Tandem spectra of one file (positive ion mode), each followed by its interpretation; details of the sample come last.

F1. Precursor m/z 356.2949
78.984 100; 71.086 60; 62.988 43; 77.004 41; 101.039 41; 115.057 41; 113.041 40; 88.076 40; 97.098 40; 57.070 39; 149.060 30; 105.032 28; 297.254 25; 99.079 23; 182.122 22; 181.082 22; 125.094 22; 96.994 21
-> Small ions: 88.076 C4H10NO+, 71.086 C5H11+, 57.070 C4H9+. RT = 1973 s

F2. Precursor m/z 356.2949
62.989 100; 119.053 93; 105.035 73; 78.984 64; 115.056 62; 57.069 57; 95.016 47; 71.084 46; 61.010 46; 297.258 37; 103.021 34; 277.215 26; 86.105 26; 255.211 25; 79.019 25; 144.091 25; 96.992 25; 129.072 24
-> Small ions: 71.084 C5H11+, 57.069 C4H9+. RT = 2031 s

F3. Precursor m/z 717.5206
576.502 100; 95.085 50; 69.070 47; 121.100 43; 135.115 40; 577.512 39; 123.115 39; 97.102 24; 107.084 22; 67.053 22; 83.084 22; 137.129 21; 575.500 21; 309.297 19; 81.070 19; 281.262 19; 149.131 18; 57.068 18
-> Ion formula C39H75NO8P+; adduct and structure open. Class: Glycerophospholipids. What was isolated is the M+1 isotope of that ion. Confidence 0.96. RT = 2124 s

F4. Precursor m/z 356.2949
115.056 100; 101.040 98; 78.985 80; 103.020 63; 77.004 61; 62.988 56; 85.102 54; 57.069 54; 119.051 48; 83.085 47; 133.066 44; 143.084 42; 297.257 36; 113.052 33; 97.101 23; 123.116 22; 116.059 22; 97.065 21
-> Small ions: 143.084 C11H11+, 123.116 C9H15+, 97.101 C7H13+, 83.085 C6H11+, 57.069 C4H9+. RT = 2151 s

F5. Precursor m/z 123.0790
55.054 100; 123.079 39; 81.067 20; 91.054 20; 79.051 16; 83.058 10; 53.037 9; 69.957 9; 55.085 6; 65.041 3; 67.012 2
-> Ion formula probably C8H11O+. Confidence 0.79. RT = 2178 s.
Possible structures for C8H10O [M+H]+ (probability): 2,5-dimethyl-7-oxabicyclo[2.2.1]hepta-1,3-diene, Cc1cc2oc1CC2C: 0.14 | 4-methyl-6-methylidenebicyclo[3.1.0]hex-3-en-2-ol, C=C1C2C(C)=CC(O)C12: 0.07 | 8-oxatricyclo[4.3.0.01,4]non-2-ene, C1=CC23COCC2CC13: 0.06 | 1-cyclobutylbut-3-yn-1-one, C#CCC(=O)C1CCC1: 0.05 | something else: 0.68
Peak formulas, by exact mass: 55.054 C4H7+ (loss of C4H4O) | 91.054 C7H7+ (loss of CH4O) | 123.079 C8H11O+ (precursor)

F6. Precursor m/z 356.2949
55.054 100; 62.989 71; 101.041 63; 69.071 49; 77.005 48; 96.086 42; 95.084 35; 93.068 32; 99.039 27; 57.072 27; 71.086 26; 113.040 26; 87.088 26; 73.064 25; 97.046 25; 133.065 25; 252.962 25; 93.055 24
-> Small ions: 95.084 C7H11+, 93.055 C3H9O3+, 71.086 C5H11+, 55.054 C4H7+. Candidate ion formulas, none certain: C21H42NOS+ 0.49. RT = 2186 s

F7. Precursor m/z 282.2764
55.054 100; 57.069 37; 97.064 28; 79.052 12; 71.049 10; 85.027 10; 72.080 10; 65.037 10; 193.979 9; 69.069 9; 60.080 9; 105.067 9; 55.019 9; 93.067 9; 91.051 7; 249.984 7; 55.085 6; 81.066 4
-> Likely formula C18H35NO ([M+H]+, ion C18H36NO+). Confidence 0.87. RT = 2197 s.
Peak formulas, by exact mass: 55.054 C4H7+ | 57.069 C4H9+ | 60.080 C3H10N+ | 65.037 C5H5+ | 69.069 C5H9+ | 71.049 C4H7O+ | 72.080 C4H10N+ | 97.064 C6H9O+ (loss of C12H27N)

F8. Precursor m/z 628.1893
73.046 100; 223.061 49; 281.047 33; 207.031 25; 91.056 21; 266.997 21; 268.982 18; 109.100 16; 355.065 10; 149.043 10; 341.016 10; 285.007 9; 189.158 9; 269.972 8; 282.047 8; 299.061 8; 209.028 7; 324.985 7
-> Likely siloxane background ion. This scan alone may not settle the call. Confidence 0.93. RT = 2211 s

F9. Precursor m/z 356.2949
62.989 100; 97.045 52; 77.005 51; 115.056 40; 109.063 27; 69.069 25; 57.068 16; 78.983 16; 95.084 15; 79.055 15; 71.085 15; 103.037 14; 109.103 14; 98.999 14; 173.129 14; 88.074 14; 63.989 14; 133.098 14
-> Small ions: 95.084 C7H11+, 88.074 C4H10NO+, 79.055 C6H7+, 71.085 C5H11+, 69.069 C5H9+. RT = 2226 s

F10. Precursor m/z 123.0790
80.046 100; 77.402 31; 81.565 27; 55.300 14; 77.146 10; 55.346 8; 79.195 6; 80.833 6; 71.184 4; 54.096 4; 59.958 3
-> Ion formula probably C8H11O+. This scan alone may not settle the call. Much of the strong signal is not assigned to this ion. RT = 2243 s

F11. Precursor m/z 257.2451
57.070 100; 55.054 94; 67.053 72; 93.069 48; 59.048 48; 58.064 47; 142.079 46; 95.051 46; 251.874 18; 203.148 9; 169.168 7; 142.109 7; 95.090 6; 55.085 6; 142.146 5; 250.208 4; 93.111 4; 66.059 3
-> Likely formula C16H32O2 ([M+H]+, ion C16H33O2+). Confidence 0.78. RT = 2258 s.
Possible structures for C16H32O2 [M+H]+ (probability): Palmitic acid, CCCCCCCCCCCCCCCC(=O)O: 0.32 | something else: 0.68
Peak formulas, by exact mass: 55.054 C4H7+ | 57.070 C4H9+ | 59.048 C3H7O+ (loss of C13H26O) | 67.053 C5H7+ (loss of C11H26O2) | 93.069 C7H9+ (loss of C9H24O2)

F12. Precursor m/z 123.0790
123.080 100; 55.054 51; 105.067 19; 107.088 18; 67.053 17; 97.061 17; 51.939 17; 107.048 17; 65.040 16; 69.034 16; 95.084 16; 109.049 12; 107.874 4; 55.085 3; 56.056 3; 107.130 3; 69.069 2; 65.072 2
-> Ion formula probably C8H11O+. RT = 2271 s

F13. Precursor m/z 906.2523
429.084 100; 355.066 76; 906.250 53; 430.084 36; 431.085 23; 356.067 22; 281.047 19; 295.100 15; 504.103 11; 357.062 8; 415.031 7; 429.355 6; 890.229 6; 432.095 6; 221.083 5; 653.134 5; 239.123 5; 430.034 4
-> Likely siloxane background ion. This scan alone may not settle the call. Confidence 0.93. RT = 2287 s

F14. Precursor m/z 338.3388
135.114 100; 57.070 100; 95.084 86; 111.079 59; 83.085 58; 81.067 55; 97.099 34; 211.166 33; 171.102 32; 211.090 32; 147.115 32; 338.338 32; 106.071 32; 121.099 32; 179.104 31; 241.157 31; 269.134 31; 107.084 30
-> Ion formula probably C22H44NO+. Much of the strong signal is not assigned to this ion. RT = 2305 s

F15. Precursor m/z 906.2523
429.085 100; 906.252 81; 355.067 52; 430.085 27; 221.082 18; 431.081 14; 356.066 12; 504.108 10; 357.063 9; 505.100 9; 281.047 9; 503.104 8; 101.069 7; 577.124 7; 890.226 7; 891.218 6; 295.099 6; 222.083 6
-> Likely siloxane background ion. Confidence 0.95. RT = 2312 s

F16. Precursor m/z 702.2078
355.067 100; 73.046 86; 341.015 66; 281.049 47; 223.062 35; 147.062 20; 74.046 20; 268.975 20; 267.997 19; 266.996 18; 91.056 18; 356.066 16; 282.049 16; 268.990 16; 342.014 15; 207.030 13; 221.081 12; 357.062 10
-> Unknown. RT = 2328 s

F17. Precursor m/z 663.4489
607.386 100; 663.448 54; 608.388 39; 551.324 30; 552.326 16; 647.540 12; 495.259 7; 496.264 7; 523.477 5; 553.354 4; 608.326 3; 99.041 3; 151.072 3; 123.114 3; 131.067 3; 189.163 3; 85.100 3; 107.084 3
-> [M+H]+ of C42H63O4P, probably Tris(2,4-di-tert-butylphenyl)phosphate, CC(C)(C)c1ccc(OP(=O)(Oc2ccc(C(C)(C)C)cc2C(C)(C)C)Oc2ccc(C(C)(C)C)cc2C(C)(C)C)c(C(C)(C)C)c1. This scan alone may not settle the call. Confidence 0.79. RT = 2331 s.
Possible structures for C42H63O4P [M+H]+ (probability): Tris(2,4-di-tert-butylphenyl)phosphate, CC(C)(C)c1ccc(OP(=O)(Oc2ccc(C(C)(C)C)cc2C(C)(C)C)Oc2ccc(C(C)(C)C)cc2C(C)(C)C)c(C(C)(C)C)c1: 0.79 | something else: 0.21
Peak formulas, by exact mass: 495.259 C30H40O4P+ (loss of C12H24) | 551.324 C34H48O4P+ (loss of C8H16) | 607.386 C38H56O4P+ (loss of C4H8) | 663.448 C42H64O4P+ (precursor)

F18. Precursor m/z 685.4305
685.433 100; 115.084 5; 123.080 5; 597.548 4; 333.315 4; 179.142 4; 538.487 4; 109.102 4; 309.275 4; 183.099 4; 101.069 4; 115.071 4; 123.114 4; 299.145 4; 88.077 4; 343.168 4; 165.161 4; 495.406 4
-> Ion formula probably C42H63NaO4P+. This ion alone may not settle the call. RT = 2345 s

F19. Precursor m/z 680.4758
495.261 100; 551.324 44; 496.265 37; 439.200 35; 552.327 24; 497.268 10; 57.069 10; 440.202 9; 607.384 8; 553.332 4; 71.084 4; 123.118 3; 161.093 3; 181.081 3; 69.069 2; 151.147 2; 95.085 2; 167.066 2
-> [M+NH4]+ of C42H63O4P; a weak lead is Tris(2,4-di-tert-butylphenyl)phosphate, CC(C)(C)c1ccc(OP(=O)(Oc2ccc(C(C)(C)C)cc2C(C)(C)C)Oc2ccc(C(C)(C)C)cc2C(C)(C)C)c(C(C)(C)C)c1 or something close to it. Confidence 0.63. RT = 2352 s.
Possible structures for C42H63O4P [M+NH4]+ (probability): Tris(2,4-di-tert-butylphenyl)phosphate, CC(C)(C)c1ccc(OP(=O)(Oc2ccc(C(C)(C)C)cc2C(C)(C)C)Oc2ccc(C(C)(C)C)cc2C(C)(C)C)c(C(C)(C)C)c1: 0.42 | tris(3,5-ditert-butylphenyl) phosphate, CC(C)(C)c1cc(OP(=O)(Oc2cc(C(C)(C)C)cc(C(C)(C)C)c2)Oc2cc(C(C)(C)C)cc(C(C)(C)C)c2)cc(C(C)(C)C)c1: 0.05 | something else: 0.53
Peak formulas, by exact mass: 57.069 C4H9+ | 439.200 C26H32O4P+ | 495.261 C30H40O4P+ (loss of C12H27N) | 551.324 C34H48O4P+ (loss of C8H19N) | 607.384 C38H56O4P+ (loss of C4H11N)

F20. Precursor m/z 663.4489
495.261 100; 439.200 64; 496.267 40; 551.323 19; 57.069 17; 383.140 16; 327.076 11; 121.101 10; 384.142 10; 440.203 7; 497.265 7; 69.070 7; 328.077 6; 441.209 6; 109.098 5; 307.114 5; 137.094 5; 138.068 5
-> [M+H]+ of C42H63O4P; probably Tris(2,4-di-tert-butylphenyl)phosphate, CC(C)(C)c1ccc(OP(=O)(Oc2ccc(C(C)(C)C)cc2C(C)(C)C)Oc2ccc(C(C)(C)C)cc2C(C)(C)C)c(C(C)(C)C)c1 or a near isomer. Confidence 0.78. RT = 2366 s.
Possible structures for C42H63O4P [M+H]+ (probability): Tris(2,4-di-tert-butylphenyl)phosphate, CC(C)(C)c1ccc(OP(=O)(Oc2ccc(C(C)(C)C)cc2C(C)(C)C)Oc2ccc(C(C)(C)C)cc2C(C)(C)C)c(C(C)(C)C)c1: 0.50 | tris(2,3-ditert-butylphenyl) phosphate, CC(C)(C)c1cccc(OP(=O)(Oc2cccc(C(C)(C)C)c2C(C)(C)C)Oc2cccc(C(C)(C)C)c2C(C)(C)C)c1C(C)(C)C: 0.04 | tris(2,5-ditert-butylphenyl) phosphate, CC(C)(C)c1ccc(C(C)(C)C)c(OP(=O)(Oc2cc(C(C)(C)C)ccc2C(C)(C)C)Oc2cc(C(C)(C)C)ccc2C(C)(C)C)c1: 0.03 | something else: 0.43
Peak formulas, by exact mass: 57.069 C4H9+ | 69.070 C5H9+ | 439.200 C26H32O4P+ | 495.261 C30H40O4P+ (loss of C12H24) | 551.323 C34H48O4P+ (loss of C8H16)

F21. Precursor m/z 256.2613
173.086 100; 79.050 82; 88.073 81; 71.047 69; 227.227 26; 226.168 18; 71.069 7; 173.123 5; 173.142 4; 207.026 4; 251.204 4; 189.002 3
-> Ion formula C16H34NO+; adduct and structure open. This scan alone may not settle the call. Much of the strong signal is not assigned to this ion. RT = 2381 s

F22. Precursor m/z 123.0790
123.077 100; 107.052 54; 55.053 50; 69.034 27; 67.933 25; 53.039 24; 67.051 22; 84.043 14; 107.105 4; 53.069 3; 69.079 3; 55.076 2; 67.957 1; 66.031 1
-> Small ions: 69.034 C4H5O+, 55.053 C4H7+, 53.039 C4H5+. RT = 2396 s

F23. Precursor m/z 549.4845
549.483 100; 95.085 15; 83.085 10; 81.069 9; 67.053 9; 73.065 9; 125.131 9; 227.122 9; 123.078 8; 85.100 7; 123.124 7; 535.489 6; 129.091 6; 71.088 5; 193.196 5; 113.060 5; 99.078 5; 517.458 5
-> Likely formula C35H66O5 ([M+H-H2O]+, ion C35H65O4+). RT = 2400 s

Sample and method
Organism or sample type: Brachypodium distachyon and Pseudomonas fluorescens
Instrument: 6520 Quadrupole Time-of-Flight LC/MS
Strain: Bd21 and SBW25
Material: plant growth solution
Data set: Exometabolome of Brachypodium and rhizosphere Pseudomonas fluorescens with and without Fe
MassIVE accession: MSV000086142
